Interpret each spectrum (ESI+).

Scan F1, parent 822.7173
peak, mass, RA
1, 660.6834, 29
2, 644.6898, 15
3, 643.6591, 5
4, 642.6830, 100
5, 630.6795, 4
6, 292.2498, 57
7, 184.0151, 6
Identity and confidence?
Ion formula C50H96NO7+; adduct and structure open. A better scan would help confirm this. Observed at 3657 s.

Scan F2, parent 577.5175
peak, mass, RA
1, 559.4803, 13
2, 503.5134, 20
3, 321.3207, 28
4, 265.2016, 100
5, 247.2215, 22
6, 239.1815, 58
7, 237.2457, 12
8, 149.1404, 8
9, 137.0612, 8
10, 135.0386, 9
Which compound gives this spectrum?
Ion formula C37H69O4+; adduct and structure open. A better scan would help confirm this. Observed at 3719 s.

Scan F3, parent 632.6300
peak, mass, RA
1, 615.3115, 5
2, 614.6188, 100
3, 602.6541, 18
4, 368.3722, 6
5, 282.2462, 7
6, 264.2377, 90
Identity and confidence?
Ion formula probably C42H82NO2+. A better scan would help confirm this. Much of the strong signal is not assigned to this ion. Observed at 3633 s.

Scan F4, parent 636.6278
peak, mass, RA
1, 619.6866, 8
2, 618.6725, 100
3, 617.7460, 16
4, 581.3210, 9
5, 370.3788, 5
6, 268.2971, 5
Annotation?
Ion formula C41H82NO3+; adduct and structure open. A better scan would help confirm this. Observed at 3576 s.

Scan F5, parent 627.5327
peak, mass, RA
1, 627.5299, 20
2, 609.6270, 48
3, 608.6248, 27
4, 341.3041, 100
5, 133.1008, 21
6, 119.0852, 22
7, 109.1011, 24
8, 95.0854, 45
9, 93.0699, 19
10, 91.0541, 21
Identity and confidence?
Ion formula probably C41H71O4+. Likely class: Glycerolipids. Estimated probability 0.74. Observed at 3559 s.
Fragment ions: 627.5299 C41H71O4+ (precursor); 341.3041 C21H41O3+; 133.1008 C10H13+; 119.0852 C9H11+; 109.1011 C8H13+; 95.0854 C7H11+; 93.0699 C7H9+; 91.0541 C7H7+

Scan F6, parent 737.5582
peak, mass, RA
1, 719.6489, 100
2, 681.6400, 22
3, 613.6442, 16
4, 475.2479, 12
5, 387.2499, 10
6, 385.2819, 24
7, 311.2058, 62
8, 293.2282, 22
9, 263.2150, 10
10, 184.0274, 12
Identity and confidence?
Ion formula probably C42H78N2O6P+. A better scan would help confirm this. Much of the strong signal is not assigned to this ion. Observed at 3686 s.

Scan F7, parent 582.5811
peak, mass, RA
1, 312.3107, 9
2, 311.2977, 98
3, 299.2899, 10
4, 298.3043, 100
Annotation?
Ion formula C37H76NO3+; adduct and structure open. A better scan would help confirm this. Observed at 3615 s.

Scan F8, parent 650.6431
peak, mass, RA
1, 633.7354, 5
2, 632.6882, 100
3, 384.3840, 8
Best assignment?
Ion formula probably C42H84NO3+. Much of the strong signal is not assigned to this ion. Observed at 3641 s.

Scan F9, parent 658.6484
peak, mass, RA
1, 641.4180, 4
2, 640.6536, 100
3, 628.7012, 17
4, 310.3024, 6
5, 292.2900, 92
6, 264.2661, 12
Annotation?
Ion formula C44H84NO2+; adduct and structure open. A better scan would help confirm this. Much of the strong signal is not assigned to this ion. Observed at 3606 s.

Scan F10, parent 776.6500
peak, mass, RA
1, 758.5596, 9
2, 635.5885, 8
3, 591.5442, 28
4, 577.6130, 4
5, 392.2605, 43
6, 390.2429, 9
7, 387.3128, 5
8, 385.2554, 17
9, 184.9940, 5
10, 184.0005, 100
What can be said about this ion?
Likely the lipid PC O-36:0 (C44H90NO7P, [M+H]+). A better scan would help confirm this. Estimated probability 0.72. Observed at 3679 s.
Fragment ions: 184.0005 C3H7NO6P+

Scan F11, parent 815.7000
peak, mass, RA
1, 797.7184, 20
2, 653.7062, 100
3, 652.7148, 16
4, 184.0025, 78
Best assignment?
Ion formula probably C47H96N2O6P+. A better scan would help confirm this. Observed at 3553 s.

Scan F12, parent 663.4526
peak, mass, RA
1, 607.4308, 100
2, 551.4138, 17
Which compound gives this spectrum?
Ion formula C42H64O4P+; adduct and structure open. A better scan would help confirm this. Observed at 3683 s.

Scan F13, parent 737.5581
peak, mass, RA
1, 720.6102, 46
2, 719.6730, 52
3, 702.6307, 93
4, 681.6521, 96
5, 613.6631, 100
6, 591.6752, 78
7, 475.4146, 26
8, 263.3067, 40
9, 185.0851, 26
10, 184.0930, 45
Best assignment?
Ion formula probably C42H78N2O6P+. A better scan would help confirm this. Much of the strong signal is not assigned to this ion. Observed at 3625 s.

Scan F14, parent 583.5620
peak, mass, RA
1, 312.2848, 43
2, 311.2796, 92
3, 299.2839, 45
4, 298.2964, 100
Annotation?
Ion formula probably C37H75O4+. A better scan would help confirm this. Observed at 3604 s.

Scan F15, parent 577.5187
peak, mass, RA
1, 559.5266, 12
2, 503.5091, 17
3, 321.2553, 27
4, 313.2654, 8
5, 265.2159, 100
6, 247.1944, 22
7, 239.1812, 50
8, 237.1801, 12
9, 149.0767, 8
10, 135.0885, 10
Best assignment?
Ion formula C37H69O4+; adduct and structure open. A better scan would help confirm this. Observed at 3658 s.

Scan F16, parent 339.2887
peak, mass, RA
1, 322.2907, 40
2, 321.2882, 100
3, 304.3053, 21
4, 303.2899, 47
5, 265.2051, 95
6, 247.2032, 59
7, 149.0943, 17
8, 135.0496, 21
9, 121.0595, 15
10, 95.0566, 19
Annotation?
Ion formula C21H39O3+; adduct and structure open. A better scan would help confirm this. Much of the strong signal is not assigned to this ion. Observed at 3577 s.

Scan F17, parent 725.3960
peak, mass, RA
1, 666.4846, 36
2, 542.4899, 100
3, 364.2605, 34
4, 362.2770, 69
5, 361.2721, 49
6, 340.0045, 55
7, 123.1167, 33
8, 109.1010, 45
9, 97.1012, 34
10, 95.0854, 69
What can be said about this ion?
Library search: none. Formula: undetermined. By mass alone: 123.1167 C9H15+, 109.1010 C8H13+, 97.1012 C7H13+, 95.0854 C7H11+. Observed at 3658 s.

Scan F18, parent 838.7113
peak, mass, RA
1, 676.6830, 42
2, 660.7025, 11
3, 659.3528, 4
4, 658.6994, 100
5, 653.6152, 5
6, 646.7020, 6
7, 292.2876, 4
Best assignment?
Ion formula C50H96NO8+; adduct and structure open. Likely class: Sphingolipids. A better scan would help confirm this. Estimated probability 0.96. Observed at 3592 s.

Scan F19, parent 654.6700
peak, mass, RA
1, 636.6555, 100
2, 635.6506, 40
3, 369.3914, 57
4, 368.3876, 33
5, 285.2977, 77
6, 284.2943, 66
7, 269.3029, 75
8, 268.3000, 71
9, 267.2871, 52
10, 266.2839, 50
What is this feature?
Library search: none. Formula: undetermined. Observed at 3696 s.

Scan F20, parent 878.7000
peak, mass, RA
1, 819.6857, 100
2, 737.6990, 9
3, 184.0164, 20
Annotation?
Ion C52H97NO7P+, likely [M+H]+ of C52H96NO7P; structure open. A better scan would help confirm this. Estimated probability 0.75. Observed at 3599 s.
Fragment ions: 819.6857 C50H94NO5P+•; 184.0164 C7H7NO3P+

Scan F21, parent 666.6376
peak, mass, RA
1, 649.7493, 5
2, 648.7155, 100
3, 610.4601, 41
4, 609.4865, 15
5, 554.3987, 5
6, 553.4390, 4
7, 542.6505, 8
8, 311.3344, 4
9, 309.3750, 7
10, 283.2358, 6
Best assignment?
Ion formula probably C42H84NO4+. Much of the strong signal is not assigned to this ion. Observed at 3561 s.

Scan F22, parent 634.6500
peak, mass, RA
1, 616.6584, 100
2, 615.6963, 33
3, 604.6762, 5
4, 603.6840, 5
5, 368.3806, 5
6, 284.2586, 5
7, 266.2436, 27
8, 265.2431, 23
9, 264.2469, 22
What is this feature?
Ion formula probably C42H84NO2+. A better scan would help confirm this. Much of the strong signal is not assigned to this ion. Observed at 3648 s.

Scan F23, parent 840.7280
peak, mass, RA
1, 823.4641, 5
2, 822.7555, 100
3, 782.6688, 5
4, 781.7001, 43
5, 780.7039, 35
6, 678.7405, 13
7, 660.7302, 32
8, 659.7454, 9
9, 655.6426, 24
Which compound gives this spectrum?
Ion formula probably C50H98NO8+. A better scan would help confirm this. Much of the strong signal is not assigned to this ion. Observed at 3643 s.

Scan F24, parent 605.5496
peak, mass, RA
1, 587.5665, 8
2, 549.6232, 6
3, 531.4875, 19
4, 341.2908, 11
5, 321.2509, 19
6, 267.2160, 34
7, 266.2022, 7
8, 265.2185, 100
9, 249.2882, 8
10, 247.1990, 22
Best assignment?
Ion formula C39H73O4+; adduct and structure open. A better scan would help confirm this. Observed at 3677 s.

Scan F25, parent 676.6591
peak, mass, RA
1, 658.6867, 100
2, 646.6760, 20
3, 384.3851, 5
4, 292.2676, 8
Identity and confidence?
Ion formula probably C44H86NO3+. Much of the strong signal is not assigned to this ion. Observed at 3605 s.

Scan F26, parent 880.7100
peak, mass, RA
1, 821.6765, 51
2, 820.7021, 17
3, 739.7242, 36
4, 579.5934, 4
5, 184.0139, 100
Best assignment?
Ion formula C52H99NO7P+; adduct and structure open. Likely class: Glycerophospholipids. A better scan would help confirm this. Estimated probability 0.95. Observed at 3589 s.
Fragment ions: 821.6765 C50H94O6P+

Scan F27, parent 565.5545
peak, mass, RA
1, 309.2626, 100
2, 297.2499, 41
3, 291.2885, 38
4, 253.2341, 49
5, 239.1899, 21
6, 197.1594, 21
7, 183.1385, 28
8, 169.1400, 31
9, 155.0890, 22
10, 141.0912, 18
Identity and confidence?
Ion formula probably C37H73O3+. This ion alone may not settle the call. Much of the strong signal is not assigned to this ion. Observed at 3600 s.

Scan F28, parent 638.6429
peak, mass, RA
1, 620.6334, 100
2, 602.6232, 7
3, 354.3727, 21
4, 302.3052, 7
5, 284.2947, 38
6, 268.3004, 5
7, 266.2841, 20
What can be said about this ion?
Likely the lipid Cer 41:0;O2 (C41H83NO3, [M+H]+). Estimated probability 0.82. Observed at 3629 s.
Fragment ions: 620.6334 C41H82NO2+; 602.6232 C41H80NO+; 354.3727 C23H48NO+; 302.3052 C18H40NO2+; 284.2947 C18H38NO+; 268.3004 C18H38N+; 266.2841 C18H36N+

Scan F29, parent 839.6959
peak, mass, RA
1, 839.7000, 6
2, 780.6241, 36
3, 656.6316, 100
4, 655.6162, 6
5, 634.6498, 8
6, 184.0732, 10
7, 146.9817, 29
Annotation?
Ion C47H97N2NaO6P+, likely [M+Na]+ of C47H97N2O6P; structure open. Likely class: Sphingolipids. Estimated probability 0.76. Observed at 3556 s.
Fragment ions: 839.7000 C47H97N2NaO6P+ (precursor); 780.6241 C44H88NNaO6P+; 634.6498 C42H84NO2+; 146.9817 C2H5NaO4P+

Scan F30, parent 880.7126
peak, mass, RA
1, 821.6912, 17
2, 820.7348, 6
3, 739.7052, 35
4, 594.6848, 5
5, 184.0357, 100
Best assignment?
Ion formula probably C52H99NO7P+. A better scan would help confirm this. Observed at 3649 s.

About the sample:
Source: Homo sapiens
Mass spectrometer: LTQ Orbitrap Velos
Preparation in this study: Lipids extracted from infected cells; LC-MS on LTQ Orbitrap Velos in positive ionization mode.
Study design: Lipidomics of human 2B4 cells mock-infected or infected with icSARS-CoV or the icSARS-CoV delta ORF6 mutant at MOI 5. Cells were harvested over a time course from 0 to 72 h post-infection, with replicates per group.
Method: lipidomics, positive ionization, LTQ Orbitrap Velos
Time: 60 h post-infection
Treatment: icSARS-CoV infection
Material: cells
Strain: 2B4
Dose: MOI 5
Project: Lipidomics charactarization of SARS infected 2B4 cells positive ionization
